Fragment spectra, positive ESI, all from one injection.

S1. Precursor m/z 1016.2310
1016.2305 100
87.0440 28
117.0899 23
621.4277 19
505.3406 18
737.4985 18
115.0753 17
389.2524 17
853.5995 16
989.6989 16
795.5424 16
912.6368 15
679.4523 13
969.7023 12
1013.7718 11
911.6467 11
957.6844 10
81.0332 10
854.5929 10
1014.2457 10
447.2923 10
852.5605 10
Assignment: Fragments with one fitting formula: 115.0753 C6H11O2+, 87.0440 C4H7O2+. Elutes at 10.2 min.

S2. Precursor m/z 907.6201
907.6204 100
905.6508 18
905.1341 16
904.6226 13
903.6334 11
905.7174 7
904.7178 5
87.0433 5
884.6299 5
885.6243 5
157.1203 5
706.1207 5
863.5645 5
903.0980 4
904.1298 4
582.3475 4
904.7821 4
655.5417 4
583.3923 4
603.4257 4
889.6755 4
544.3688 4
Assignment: Fragments with one fitting formula: 87.0433 C4H7O2+. Elutes at 10.2 min.

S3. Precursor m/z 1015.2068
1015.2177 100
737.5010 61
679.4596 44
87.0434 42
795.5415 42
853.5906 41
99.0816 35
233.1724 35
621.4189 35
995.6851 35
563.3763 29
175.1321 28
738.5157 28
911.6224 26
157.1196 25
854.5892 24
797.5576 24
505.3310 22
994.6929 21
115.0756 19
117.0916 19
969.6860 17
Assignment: Fragments with one fitting formula: 117.0916 C6H13O2+, 115.0756 C6H11O2+, 87.0434 C4H7O2+. Elutes at 10.2 min.

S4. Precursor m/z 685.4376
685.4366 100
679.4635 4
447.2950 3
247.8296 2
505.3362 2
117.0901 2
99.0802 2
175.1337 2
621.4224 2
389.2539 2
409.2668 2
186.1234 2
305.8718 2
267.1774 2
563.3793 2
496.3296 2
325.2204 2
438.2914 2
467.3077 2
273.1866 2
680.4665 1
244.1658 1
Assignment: Losses from the precursor: CH2O2 + H2O to 621.4224. Best ion formula, uncertain: C42H63NaO4P+. Another ion of the same compound would help confirm this. Elutes at 10.3 min.

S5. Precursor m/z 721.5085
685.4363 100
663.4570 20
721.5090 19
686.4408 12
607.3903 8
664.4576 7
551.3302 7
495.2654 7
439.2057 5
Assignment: Best ion formula, uncertain: C44H70N2O4P+. Another ion of the same compound would help confirm this. Some main peaks are unassigned, so the spectrum may be mixed. Elutes at 10.3 min.

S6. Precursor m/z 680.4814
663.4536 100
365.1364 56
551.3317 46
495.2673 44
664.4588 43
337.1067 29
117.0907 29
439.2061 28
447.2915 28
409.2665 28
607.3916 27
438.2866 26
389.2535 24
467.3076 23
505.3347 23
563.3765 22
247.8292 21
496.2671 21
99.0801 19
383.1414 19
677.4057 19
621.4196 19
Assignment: Losses from the precursor: NH3 to 663.4536. Best ion formula, uncertain: C42H67NO4P+. A better scan would help confirm this. Elutes at 10.3 min.

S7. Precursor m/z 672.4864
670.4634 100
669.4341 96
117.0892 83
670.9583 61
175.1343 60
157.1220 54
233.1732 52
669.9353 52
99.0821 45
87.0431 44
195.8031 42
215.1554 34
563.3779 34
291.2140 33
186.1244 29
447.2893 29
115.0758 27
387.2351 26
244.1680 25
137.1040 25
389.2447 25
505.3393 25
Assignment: Fragments with one fitting formula: 115.0758 C6H11O2+, 87.0431 C4H7O2+. Elutes at 10.3 min.

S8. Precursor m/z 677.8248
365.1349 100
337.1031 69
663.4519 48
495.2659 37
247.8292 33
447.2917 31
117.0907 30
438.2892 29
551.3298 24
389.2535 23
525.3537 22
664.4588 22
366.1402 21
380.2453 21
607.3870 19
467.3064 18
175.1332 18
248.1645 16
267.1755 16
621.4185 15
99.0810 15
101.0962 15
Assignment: Fragments with one fitting formula: 101.0962 C6H13O+, 99.0810 C6H11O+. Elutes at 10.3 min.

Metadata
Organism or sample type: Homo sapiens
MS platform: maXis
Sample metadata: material: feces
Study: Danone fermentation study
Tags: fecal, fermentation, fermented foods
